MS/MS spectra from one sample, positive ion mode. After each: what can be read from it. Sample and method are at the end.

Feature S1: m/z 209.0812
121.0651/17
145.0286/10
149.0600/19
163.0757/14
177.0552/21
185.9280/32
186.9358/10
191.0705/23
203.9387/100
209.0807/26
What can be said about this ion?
The ion is C11H13O4+. Elutes at 5.8 min.

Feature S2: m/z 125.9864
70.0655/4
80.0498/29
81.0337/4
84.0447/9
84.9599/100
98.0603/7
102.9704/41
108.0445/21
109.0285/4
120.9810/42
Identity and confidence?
Likely calcium adduct ion: CaC3H4NO2+. Elutes at 5.8 min.

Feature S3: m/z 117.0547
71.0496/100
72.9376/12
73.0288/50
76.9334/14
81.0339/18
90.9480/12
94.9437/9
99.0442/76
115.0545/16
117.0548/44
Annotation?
Ion C5H9O3+, likely [M+H]+ of C5H8O3; structure open. Elutes at 5.8 min.
Fragment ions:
  117.0548: C5H9O3+ (precursor)
  99.0442: C5H7O2+ loss of H2O
  81.0339: C5H5O+ loss of 2 H2O
  73.0288: C3H5O2+ loss of C2H4O
  71.0496: C4H7O+ loss of CH2O2

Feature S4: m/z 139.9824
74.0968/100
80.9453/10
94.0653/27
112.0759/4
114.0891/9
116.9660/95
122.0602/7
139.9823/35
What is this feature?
Likely inorganic or metal-containing ion. This scan alone may not settle the call. Elutes at 5.9 min.

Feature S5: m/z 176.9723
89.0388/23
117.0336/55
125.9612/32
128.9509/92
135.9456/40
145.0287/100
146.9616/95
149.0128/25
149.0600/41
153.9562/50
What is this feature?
Likely iron adduct ion: FeC4H6N2ONa+. Elutes at 5.8 min.

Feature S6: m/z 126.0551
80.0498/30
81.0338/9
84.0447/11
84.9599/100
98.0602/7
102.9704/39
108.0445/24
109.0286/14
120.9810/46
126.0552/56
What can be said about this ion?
Ion C6H8NO2+, likely [M+H]+ of C6H7NO2; structure open. Much of the strong signal is not assigned to this ion. Elutes at 5.9 min.

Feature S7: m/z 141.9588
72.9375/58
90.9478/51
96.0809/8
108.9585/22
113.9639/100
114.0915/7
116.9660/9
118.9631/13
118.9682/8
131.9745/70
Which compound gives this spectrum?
Likely inorganic or metal-containing ion. Elutes at 5.9 min.

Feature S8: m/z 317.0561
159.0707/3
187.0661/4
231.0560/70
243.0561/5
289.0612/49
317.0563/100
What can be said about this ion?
Candidate ion formulas, none certain: C9H19O8P2+ 0.25; C10H13N4O6S+ 0.08. Losses from the precursor: CO to 289.0612, C3H2O3 to 231.0560. Elutes at 5.9 min.

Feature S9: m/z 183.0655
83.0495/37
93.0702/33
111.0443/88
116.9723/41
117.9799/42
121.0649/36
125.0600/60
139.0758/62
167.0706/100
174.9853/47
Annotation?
The ion is C9H11O4+. Elutes at 5.9 min.
Fragment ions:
  139.0758: C8H11O2+ loss of CO2
  125.0600: C7H9O2+ loss of C2H2O2
  121.0649: C8H9O+ loss of CH2O3
  111.0443: C6H7O2+ loss of C3H4O2
  93.0702: C7H9+ loss of C2H2O4
  83.0495: C5H7O+ loss of C4H4O3

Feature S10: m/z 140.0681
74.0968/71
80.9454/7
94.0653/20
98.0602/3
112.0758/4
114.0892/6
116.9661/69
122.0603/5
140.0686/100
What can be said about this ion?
Likely inorganic or metal-containing ion. This scan alone may not settle the call. Elutes at 5.9 min.

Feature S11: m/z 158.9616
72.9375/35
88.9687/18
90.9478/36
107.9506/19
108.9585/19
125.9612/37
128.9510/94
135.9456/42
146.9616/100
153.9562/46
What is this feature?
Likely inorganic or metal-containing ion. Elutes at 5.9 min.

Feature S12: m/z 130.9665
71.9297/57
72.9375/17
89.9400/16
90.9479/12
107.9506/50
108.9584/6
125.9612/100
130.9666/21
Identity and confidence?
Likely inorganic or metal-containing ion. Elutes at 5.8 min.

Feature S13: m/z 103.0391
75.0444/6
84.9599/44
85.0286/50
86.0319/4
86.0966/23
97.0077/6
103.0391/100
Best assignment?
Losses from the precursor: H2O to 85.0286, CO to 75.0444. Fragments with one fitting formula: 85.0286 C4H5O2+, 75.0444 C3H7O2+. Elutes at 5.8 min.

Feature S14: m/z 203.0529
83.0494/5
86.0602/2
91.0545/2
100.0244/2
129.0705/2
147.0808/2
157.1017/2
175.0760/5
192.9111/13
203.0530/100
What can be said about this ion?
Tentative composition C6H12NaO6+. This ion alone may not settle the call. Elutes at 5.9 min.

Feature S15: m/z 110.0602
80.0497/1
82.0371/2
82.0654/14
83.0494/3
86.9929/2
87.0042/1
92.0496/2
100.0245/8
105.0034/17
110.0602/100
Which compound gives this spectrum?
The ion is C6H8NO+. Elutes at 5.8 min.

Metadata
Mass spectrometer: Q Exactive
Method: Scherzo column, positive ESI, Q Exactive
Run type: blank
Data set: Tomato Endophyte Positive Mode
Repository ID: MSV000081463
